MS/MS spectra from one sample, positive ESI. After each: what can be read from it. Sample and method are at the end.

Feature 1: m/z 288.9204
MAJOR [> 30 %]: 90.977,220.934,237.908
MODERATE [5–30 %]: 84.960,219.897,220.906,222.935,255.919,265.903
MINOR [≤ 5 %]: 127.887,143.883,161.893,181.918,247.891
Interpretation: Likely inorganic or metal-containing ion. Eluted at 3.2 min.

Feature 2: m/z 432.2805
MAJOR [> 30 %]: 89.060 [C4H9O2+],133.086 [C6H13O3+]
MODERATE [5–30 %]: 177.112 [C8H17O4+],415.254 [C18H39O10+ (NH3 lost)]
MINOR [≤ 5 %]: 87.045 [C4H7O2+],131.071,221.139 [C10H21O5+],306.301,327.201
Interpretation: [M+NH4]+ of C18H38O10, probably Nonaethylene glycol, OCCOCCOCCOCCOCCOCCOCCOCCOCCO. Eluted at 3.2 min.
Ranked candidates for C18H38O10 [M+NH4]+: 0.88 Nonaethylene glycol, OCCOCCOCCOCCOCCOCCOCCOCCOCCO | 0.12 other

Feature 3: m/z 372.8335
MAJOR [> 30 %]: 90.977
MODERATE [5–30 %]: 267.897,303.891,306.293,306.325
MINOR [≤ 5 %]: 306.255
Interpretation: Likely inorganic or metal-containing ion. Eluted at 3.2 min.

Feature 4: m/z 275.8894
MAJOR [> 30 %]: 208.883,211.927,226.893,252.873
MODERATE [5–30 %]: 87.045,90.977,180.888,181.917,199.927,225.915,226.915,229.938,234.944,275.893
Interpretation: Likely inorganic or metal-containing ion. Eluted at 3.3 min.

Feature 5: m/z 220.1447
MAJOR [> 30 %]: 130.065 [C9H8N+ (C3H10N2O lost)],175.087 [C10H11N2O+ (C2H7N lost)]
MODERATE [5–30 %]: 128.951,158.060,161.079
MINOR [≤ 5 %]: 88.969,135.092,146.962,160.075,160.095,169.977,176.971
Interpretation: Likely formula C12H17N3O ([M+H]+, ion C12H18N3O+). This scan alone may not settle the call. Eluted at 3.4 min.
Ranked candidates for C12H17N3O [M+H]+: 0.10 1-[4-(4-aminophenyl)-1-piperazinyl]ethanone, CC(=O)N1CCN(c2ccc(N)cc2)CC1 | 0.90 other

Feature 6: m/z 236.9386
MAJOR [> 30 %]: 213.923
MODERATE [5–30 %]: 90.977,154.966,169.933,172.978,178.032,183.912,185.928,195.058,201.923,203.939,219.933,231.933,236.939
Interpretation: Likely inorganic or metal-containing ion. Eluted at 3.5 min.

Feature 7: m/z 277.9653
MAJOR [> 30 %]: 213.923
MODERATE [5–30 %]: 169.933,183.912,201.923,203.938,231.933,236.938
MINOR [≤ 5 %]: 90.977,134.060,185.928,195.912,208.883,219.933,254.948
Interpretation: Likely inorganic or metal-containing ion. Eluted at 3.5 min.

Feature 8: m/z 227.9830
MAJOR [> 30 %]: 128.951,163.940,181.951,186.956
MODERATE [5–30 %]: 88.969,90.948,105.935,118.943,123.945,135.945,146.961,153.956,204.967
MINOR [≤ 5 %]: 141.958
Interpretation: Likely inorganic or metal-containing ion. Eluted at 3.6 min.

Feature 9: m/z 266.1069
MAJOR [> 30 %]: 182.049 [C6H8N5S+ (C5H8O lost)],266.107 [C11H16N5OS+ (precursor)]
MODERATE [5–30 %]: 231.070 [C11H11N4S+ (H2O + NH3 lost)],248.096 [C11H14N5S+ (H2O lost)]
MINOR [≤ 5 %]: 134.046,165.023,194.049
Interpretation: [M+H]+ of C11H15N5OS, probably CSc1nc(NCC=C(C)CO)c2[nH]cnc2n1. Eluted at 3.7 min.
Ranked candidates for C11H15N5OS [M+H]+: 0.80 CSc1nc(NCC=C(C)CO)c2[nH]cnc2n1 | 0.20 other

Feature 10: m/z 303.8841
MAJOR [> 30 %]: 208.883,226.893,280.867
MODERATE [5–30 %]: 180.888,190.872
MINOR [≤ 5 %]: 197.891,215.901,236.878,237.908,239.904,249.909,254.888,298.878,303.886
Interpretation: Likely inorganic or metal-containing ion. Eluted at 3.7 min.

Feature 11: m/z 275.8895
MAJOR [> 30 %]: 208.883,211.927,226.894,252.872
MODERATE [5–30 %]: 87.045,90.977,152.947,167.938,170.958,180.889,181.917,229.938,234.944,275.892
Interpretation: Likely inorganic or metal-containing ion. Eluted at 3.8 min.

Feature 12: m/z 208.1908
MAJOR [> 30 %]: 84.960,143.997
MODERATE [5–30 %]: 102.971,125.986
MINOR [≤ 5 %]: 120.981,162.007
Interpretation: Ion formula probably C10H26NO3+. This spectrum alone may not be enough to confirm it. Much of the strong signal is not assigned to this ion. Eluted at 3.8 min.

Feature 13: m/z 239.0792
MAJOR [> 30 %]: 130.065 [C9H8N+ (C3H4NNaO2 lost)],239.079 [C12H12N2NaO2+ (precursor)]
MINOR [≤ 5 %]: 90.977
Interpretation: Tentatively N-Acetyl-beta-oxotryptamine, CC(=O)NCC(=O)c1c[nH]c2ccccc12 (C12H12N2O2, [M+Na]+). Another ion of the same compound would help confirm this. Eluted at 3.8 min.

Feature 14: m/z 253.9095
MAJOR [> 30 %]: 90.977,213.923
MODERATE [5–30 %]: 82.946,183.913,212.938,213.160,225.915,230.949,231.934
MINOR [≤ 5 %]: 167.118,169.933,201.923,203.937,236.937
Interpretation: Likely inorganic or metal-containing ion. Eluted at 3.8 min.

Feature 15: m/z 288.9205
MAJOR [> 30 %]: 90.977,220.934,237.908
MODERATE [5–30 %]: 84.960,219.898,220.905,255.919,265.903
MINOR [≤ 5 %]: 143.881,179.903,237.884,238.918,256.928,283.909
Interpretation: Likely inorganic or metal-containing ion. Eluted at 3.9 min.

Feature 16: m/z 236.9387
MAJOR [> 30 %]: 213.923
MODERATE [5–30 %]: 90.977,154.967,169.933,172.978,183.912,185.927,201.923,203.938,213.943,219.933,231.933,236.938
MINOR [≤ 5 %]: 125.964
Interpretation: Likely inorganic or metal-containing ion. Eluted at 4.0 min.

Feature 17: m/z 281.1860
MAJOR [> 30 %]: 176.107 [C11H14NO+ (C4H11NO2 lost)]
MODERATE [5–30 %]: 131.086 [C10H11+ (C5H14N2O3 lost)],159.080,218.117 [C13H16NO2+ (C2H9NO lost)]
MINOR [≤ 5 %]: 82.945,90.977
Interpretation: Ion formula probably C15H25N2O3+. Eluted at 4.1 min.

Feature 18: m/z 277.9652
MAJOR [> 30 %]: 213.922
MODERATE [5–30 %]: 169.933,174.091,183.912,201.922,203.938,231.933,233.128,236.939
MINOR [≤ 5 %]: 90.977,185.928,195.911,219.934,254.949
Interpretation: Likely inorganic or metal-containing ion. Eluted at 4.2 min.

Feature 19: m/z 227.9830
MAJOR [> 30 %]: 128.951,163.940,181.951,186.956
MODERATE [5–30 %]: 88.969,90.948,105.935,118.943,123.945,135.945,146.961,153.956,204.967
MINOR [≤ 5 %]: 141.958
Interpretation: Likely inorganic or metal-containing ion. Eluted at 4.2 min.

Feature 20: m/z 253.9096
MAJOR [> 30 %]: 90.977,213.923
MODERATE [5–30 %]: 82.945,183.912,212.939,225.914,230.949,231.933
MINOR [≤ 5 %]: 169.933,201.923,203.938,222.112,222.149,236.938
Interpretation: Likely inorganic or metal-containing ion. Eluted at 4.3 min.

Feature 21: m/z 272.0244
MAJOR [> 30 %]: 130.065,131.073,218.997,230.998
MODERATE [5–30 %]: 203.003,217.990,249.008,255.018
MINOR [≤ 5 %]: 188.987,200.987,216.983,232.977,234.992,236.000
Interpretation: Probably not a sample metabolite as such: iron adduct ion, FeC12H12N2O2+. Eluted at 4.3 min.

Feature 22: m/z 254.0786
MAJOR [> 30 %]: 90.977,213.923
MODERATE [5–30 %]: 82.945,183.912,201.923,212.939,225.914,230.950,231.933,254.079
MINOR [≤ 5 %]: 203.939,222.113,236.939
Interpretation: Composition C13H13NNaO3+; not identified further. Another ion of the same compound would help confirm this. Much of the strong signal is not assigned to this ion. Eluted at 4.3 min.

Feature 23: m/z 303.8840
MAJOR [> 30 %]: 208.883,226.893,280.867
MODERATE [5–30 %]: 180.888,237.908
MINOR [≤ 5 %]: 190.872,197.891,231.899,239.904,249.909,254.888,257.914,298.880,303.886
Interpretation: Likely inorganic or metal-containing ion. Eluted at 4.3 min.

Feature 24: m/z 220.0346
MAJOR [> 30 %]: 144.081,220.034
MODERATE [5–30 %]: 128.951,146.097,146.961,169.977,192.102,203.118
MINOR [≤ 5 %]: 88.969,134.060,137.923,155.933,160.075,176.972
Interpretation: Likely inorganic or metal-containing ion. Eluted at 4.4 min.

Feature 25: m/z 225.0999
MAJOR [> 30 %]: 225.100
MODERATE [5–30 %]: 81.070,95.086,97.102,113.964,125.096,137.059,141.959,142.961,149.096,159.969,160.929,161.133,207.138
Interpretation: Small ions: 149.096 C10H13O+, 95.086 C7H11+, 81.070 C6H9+. Eluted at 4.4 min.

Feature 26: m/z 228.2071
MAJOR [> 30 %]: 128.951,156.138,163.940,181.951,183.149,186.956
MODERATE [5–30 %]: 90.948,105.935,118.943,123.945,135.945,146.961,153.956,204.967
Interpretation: Likely inorganic or metal-containing ion. Eluted at 4.5 min.

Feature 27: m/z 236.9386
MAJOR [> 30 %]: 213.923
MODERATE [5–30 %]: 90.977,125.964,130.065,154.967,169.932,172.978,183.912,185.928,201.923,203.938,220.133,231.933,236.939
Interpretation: Likely inorganic or metal-containing ion. Eluted at 4.5 min.

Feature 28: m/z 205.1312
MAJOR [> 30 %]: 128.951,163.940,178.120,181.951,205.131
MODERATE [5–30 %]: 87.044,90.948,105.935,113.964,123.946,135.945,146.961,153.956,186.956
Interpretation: Likely inorganic or metal-containing ion. Eluted at 4.5 min.

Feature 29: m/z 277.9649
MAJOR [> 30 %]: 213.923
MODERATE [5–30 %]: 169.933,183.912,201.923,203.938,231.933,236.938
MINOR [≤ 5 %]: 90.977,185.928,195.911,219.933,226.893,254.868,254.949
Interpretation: Likely inorganic or metal-containing ion. Eluted at 4.6 min.

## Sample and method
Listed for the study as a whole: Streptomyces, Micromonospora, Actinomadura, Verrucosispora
Acquired on: Q Exactive
Preparation in this study: Strains grown 7 days in medium A1 at 30 C, broth extracted with EtOAc, dissolved in MeOH at 2 mg/mL; Vanquish UHPLC, Kinetex C18 column, Q Exactive positive mode DDA.
Method: Q Exactive, C18, positive mode
Extract: ethyl acetate
Medium: medium A1
Time: 7 days
Material: bacterial culture crude extract
Strain: PTE-081
Data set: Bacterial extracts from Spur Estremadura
